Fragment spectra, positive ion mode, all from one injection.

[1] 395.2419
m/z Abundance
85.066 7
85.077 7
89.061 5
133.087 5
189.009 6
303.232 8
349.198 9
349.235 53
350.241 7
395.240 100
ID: Unassigned. Retention 6.9 min.

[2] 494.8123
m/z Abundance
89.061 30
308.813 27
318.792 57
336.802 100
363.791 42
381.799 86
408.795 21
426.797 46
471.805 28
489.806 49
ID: Reads as inorganic or metal-containing ion. Retention 6.9 min.

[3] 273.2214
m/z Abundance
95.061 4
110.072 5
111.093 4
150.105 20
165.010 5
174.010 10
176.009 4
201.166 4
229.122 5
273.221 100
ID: Tentative composition C19H29O+. This scan alone may not settle the call. Retention 6.9 min.

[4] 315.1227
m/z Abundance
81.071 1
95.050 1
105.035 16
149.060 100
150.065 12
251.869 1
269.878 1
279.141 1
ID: Tentative composition C18H19O5+. This ion alone may not settle the call. Retention 6.9 min.
Annotated peaks: 149.060 = C9H9O2+

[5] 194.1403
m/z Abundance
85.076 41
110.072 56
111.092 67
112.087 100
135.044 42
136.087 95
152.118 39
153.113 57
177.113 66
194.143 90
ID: Formula candidates: C9H16N5+ (79% of fragment height). If right, neutral C9H15N5, [M+H]+. Assuming C9H16N5+: peaks explained: 153.113 C7H13N4+, 152.118 C8H14N3+, 136.087 C7H10N3+, 112.087 C5H10N3+, 111.092 C6H11N2+, 110.072 C5H8N3+, 85.076 C4H9N2+. Neutral losses: NH3 to 177.113. Retention 6.9 min.

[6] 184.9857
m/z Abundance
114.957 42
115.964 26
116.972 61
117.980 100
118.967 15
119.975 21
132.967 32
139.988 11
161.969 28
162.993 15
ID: Reads as inorganic or metal-containing ion. Retention 6.9 min.

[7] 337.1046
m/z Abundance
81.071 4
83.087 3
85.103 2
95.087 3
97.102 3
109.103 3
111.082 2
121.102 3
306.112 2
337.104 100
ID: Tentative composition C18H18NaO5+. Retention 6.9 min.

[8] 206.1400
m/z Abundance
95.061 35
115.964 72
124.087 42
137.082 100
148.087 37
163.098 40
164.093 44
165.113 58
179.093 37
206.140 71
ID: Tentative composition C10H16N5+. Retention 6.9 min.
Annotated peaks: 95.061 = C5H7N2+; 124.087 = C6H10N3+ (loss of C4H6N2); 137.082 = C6H9N4+ (loss of C4H7N); 148.087 = C8H10N3+ (loss of C2H6N2); 163.098 = C8H11N4+ (loss of C2H5N); 164.093 = C7H10N5+ (loss of C3H6); 165.113 = C8H13N4+ (loss of C2H3N); 206.140 = C10H16N5+ (precursor)

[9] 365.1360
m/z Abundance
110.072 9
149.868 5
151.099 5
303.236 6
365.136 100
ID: Ion formula C20H22NaO5+; adduct and structure open. This ion alone may not settle the call. Retention 6.9 min.

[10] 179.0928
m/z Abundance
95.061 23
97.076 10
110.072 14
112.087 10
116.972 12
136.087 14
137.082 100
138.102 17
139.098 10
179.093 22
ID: Likely formula C8H10N4O ([M+H]+, ion C8H11N4O+). Retention 7.0 min.
Annotated peaks: 95.061 = C5H7N2+ (loss of C3H4N2O); 97.076 = C5H9N2+ (loss of C3H2N2O); 110.072 = C5H8N3+ (loss of C3H3NO); 112.087 = C5H10N3+ (loss of C3HNO); 136.087 = C7H10N3+ (loss of HNCO); 137.082 = C6H9N4+ (loss of C2H2O); 179.093 = C8H11N4O+ (precursor)

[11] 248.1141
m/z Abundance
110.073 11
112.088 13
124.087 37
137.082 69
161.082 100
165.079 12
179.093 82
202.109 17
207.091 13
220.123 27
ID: Tentative composition C11H14N5O2+. Retention 7.0 min.
Annotated peaks: 124.087 = C6H10N3+; 137.082 = C6H9N4+; 161.082 = C8H9N4+ (loss of C3H5NO2); 165.079 = C9H11NO2+•; 179.093 = C8H11N4O+ (loss of C3H3NO); 202.109 = C10H12N5+ (loss of CH2O2)

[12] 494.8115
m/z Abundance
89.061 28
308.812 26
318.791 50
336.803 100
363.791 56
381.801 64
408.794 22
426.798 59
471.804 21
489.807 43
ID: Reads as inorganic or metal-containing ion. Retention 7.0 min.

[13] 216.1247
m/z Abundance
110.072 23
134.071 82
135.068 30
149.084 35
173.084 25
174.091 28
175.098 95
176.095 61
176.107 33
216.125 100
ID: Ion formula C11H14N5+; adduct and structure open. This scan alone may not settle the call. Retention 7.0 min.

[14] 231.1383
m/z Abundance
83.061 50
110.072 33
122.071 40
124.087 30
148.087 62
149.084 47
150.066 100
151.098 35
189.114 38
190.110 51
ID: Low-mass fragments fit 83.061 C4H7N2+. Retention 7.0 min.

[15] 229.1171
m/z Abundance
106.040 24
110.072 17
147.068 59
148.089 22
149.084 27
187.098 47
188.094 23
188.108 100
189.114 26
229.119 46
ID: Not annotated. Retention 7.0 min.

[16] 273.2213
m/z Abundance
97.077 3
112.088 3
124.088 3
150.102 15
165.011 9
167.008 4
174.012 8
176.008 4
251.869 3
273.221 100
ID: Tentative composition C19H29O+. This scan alone may not settle the call. Retention 7.0 min.

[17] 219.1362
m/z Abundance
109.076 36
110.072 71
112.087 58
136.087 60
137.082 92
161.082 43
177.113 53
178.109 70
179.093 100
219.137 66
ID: Ion formula C10H15N6+; adduct and structure open. Retention 7.0 min.
Annotated peaks: 109.076 = C6H9N2+; 110.072 = C5H8N3+; 112.087 = C5H10N3+; 136.087 = C7H10N3+ (loss of C3H5N3); 137.082 = C6H9N4+ (loss of C4H6N2); 161.082 = C8H9N4+ (loss of C2H6N2); 178.109 = C8H12N5+ (loss of C2H3N); 219.137 = C10H15N6+ (precursor)

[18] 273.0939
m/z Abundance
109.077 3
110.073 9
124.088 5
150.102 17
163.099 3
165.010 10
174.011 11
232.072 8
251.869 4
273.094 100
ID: Low-mass fragments fit 150.102 C8H12N3+. Retention 7.0 min.

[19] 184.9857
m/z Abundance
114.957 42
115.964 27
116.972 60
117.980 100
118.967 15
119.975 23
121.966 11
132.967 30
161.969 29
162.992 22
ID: Reads as inorganic or metal-containing ion. Retention 7.0 min.

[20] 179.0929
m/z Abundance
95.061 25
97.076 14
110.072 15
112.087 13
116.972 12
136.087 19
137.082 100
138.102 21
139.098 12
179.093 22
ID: Likely formula C8H10N4O ([M+H]+, ion C8H11N4O+). Retention 7.1 min.
Annotated peaks: 95.061 = C5H7N2+ (loss of C3H4N2O); 97.076 = C5H9N2+ (loss of C3H2N2O); 110.072 = C5H8N3+ (loss of C3H3NO); 112.087 = C5H10N3+ (loss of C3HNO); 136.087 = C7H10N3+ (loss of HNCO); 137.082 = C6H9N4+ (loss of C2H2O); 179.093 = C8H11N4O+ (precursor)

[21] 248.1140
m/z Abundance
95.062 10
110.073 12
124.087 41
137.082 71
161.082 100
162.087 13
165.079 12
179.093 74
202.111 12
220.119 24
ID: Tentative composition C11H14N5O2+. Retention 7.1 min.
Annotated peaks: 124.087 = C6H10N3+; 137.082 = C6H9N4+; 161.082 = C8H9N4+ (loss of C3H5NO2); 165.079 = C9H11NO2+•; 179.093 = C8H11N4O+ (loss of C3H3NO); 220.119 = C10H14N5O+ (loss of CO)

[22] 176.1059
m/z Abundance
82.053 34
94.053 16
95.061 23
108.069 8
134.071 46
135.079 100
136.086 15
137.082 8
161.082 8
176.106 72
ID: Tentative composition C11H14NO+. This scan alone may not settle the call. Retention 7.1 min.

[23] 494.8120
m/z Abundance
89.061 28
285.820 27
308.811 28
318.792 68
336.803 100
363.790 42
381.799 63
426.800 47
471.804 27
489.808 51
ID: Reads as inorganic or metal-containing ion. Retention 7.1 min.

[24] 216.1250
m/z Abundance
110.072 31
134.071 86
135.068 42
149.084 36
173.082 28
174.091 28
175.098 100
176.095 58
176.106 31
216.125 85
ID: Ion formula C11H14N5+; adduct and structure open. This scan alone may not settle the call. Retention 7.1 min.

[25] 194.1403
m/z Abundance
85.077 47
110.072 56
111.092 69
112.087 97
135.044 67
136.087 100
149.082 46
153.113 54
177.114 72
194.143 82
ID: Formula candidates: C9H16N5+ (78% of fragment height). If right, neutral C9H15N5, [M+H]+. Assuming C9H16N5+: peaks explained: 153.113 C7H13N4+, 149.082 C7H9N4+, 136.087 C7H10N3+, 112.087 C5H10N3+, 111.092 C6H11N2+, 110.072 C5H8N3+, 85.077 C4H9N2+. Neutral losses: NH3 to 177.114, C2H7N to 149.082. Retention 7.1 min.

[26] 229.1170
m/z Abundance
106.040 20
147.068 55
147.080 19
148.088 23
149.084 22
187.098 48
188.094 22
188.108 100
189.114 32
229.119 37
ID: Unknown. Retention 7.1 min.

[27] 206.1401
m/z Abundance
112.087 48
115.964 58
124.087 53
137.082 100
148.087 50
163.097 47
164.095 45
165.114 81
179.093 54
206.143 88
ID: Low-mass fragments fit 165.114 C8H13N4+, 148.087 C8H10N3+, 124.087 C6H10N3+. Retention 7.1 min.

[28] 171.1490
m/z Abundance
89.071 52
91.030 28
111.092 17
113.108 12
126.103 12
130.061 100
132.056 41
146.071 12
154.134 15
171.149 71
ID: Tentative composition C9H19N2O+. This scan alone may not settle the call. Retention 7.1 min.

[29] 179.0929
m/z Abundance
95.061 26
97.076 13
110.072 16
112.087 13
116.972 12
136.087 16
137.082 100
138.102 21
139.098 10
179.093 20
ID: Likely formula C8H10N4O ([M+H]+, ion C8H11N4O+). Retention 7.2 min.
Annotated peaks: 95.061 = C5H7N2+ (loss of C3H4N2O); 97.076 = C5H9N2+ (loss of C3H2N2O); 110.072 = C5H8N3+ (loss of C3H3NO); 112.087 = C5H10N3+ (loss of C3HNO); 136.087 = C7H10N3+ (loss of HNCO); 137.082 = C6H9N4+ (loss of C2H2O); 179.093 = C8H11N4O+ (precursor)

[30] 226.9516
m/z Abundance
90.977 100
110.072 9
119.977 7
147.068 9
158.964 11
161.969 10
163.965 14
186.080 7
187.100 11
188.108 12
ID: Probably not a sample metabolite as such: salt cluster ion, C3HO4F3Na3+. Retention 7.2 min.

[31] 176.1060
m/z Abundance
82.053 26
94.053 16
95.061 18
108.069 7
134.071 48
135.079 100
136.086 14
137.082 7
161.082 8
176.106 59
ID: Tentative composition C11H14NO+. The call may need more than this one scan. Retention 7.2 min.

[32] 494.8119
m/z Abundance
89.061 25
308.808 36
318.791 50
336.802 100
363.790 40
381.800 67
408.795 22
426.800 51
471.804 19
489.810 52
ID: Reads as inorganic or metal-containing ion. Retention 7.2 min.

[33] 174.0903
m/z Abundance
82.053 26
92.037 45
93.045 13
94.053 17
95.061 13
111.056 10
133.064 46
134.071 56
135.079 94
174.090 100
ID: Low-mass fragments fit 134.071 C7H8N3+. Retention 7.2 min.

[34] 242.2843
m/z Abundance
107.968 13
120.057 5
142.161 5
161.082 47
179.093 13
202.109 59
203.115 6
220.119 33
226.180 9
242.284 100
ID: Tentative composition C16H36N+. Some main peaks are unassigned, so the spectrum may be mixed. Retention 7.2 min.

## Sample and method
Sample origin: Homo sapiens
Acquired on: Q Exactive
Preparation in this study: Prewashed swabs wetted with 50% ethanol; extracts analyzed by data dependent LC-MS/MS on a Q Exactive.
Extract: 50% ethanol swab
Material: skin and surface swab
Study: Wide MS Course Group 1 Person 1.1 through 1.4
